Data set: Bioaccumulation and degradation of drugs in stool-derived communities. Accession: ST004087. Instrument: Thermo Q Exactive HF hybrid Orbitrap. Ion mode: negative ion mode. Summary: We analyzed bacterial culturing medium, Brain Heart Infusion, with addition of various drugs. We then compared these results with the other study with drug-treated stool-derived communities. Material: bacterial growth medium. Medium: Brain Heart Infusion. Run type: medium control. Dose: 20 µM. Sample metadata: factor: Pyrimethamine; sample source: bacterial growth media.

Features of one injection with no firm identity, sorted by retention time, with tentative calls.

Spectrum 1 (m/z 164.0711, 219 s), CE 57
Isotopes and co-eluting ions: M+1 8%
(72.0081, 25) = C2H2NO2- loss of C7H8
(129.9718, 8)
(147.0445, 100) = C9H7O2- loss of NH3
(164.0710, 84) = precursor
Annotation?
Likely formula C9H11NO2 ([M-H]-, ion C9H10NO2-).
Structure candidates for C9H11NO2 [M-H]-, most likely first: Phenylalanine, NC(Cc1ccccc1)C(=O)O (30%); something else (70%)

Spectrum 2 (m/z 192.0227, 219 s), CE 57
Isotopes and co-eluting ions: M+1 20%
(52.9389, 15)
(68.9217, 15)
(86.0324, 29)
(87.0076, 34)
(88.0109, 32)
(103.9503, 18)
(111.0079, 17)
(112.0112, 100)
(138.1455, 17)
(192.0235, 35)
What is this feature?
Tentative composition C6H7O7-. What was isolated is the M+1 isotope of that ion.

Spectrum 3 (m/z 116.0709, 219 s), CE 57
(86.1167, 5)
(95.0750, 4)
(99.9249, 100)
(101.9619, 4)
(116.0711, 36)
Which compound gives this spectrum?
Tentative composition C5H10NO2-. The spectrum may be mixed.

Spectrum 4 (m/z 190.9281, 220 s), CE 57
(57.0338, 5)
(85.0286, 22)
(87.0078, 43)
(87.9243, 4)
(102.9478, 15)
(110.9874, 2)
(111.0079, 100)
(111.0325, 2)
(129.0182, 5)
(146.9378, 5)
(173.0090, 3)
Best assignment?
Likely inorganic or metal-containing ion. This scan alone may not settle the call. The spectrum may be mixed.

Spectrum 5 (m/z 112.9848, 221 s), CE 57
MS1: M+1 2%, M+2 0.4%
(68.9948, 100) = CF3- loss of CO2
(112.9846, 3) = precursor
Annotation?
Tentatively Trifluoroacetic acid, O=C(O)C(F)(F)F (C2HF3O2, [M-H]-).
Structure candidates for C2HF3O2 [M-H]-, most likely first: Trifluoroacetic acid, O=C(O)C(F)(F)F (60%); something else (40%)

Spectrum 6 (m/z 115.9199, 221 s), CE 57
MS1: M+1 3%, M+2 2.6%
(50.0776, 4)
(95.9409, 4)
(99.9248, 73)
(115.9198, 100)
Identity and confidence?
Likely inorganic or metal-containing ion. This scan alone may not settle the call.

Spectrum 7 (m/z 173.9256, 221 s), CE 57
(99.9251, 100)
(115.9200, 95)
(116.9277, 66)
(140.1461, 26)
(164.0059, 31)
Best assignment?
Likely metal adduct ion.

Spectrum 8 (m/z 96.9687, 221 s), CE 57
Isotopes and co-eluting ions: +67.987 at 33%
(78.9581, 100) = CClO2- loss of H2O
(79.9560, 3)
(96.9689, 9) = precursor
Which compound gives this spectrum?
Tentative composition CH2ClO3-. This scan alone may not settle the call.

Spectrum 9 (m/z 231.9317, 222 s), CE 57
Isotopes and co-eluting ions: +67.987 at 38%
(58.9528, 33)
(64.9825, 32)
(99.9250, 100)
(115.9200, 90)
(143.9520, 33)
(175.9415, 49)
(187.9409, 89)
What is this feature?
Likely inorganic or metal-containing ion.

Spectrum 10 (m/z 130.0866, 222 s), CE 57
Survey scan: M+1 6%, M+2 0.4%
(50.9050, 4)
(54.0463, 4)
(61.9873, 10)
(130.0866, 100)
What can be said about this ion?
Tentative composition C6H12NO2-.

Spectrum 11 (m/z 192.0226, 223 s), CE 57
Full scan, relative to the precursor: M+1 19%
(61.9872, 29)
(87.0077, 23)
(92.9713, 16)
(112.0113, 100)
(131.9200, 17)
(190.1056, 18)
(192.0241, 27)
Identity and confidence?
Tentative composition C6H7O7-. What was isolated is the M+1 isotope of that ion.

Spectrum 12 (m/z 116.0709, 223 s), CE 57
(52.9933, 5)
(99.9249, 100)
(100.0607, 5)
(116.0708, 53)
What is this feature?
Tentative composition C5H10NO2-. The spectrum may be mixed.

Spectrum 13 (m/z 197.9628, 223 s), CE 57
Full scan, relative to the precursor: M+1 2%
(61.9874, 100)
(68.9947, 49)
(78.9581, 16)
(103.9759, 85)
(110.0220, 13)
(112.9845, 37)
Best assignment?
Probably not a sample metabolite as such: salt cluster ion, C2NO5F3Na-.

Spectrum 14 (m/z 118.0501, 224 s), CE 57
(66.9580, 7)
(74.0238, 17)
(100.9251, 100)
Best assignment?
Tentative composition C4H8NO3-. The spectrum may be mixed.

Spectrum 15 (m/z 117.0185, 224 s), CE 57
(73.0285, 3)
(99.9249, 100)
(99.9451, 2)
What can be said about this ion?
Ion formula C4H5O4-; adduct and structure open. The spectrum may be mixed.
